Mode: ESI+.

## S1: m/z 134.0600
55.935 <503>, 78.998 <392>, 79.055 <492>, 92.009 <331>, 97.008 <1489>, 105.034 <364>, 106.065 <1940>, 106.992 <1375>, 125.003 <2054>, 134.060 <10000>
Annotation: The ion is C8H8NO+. tR 1.4 min.

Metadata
Sample origin: Homo sapiens
Mass spectrometer: Q Exactive
Material: blood plasma
Project: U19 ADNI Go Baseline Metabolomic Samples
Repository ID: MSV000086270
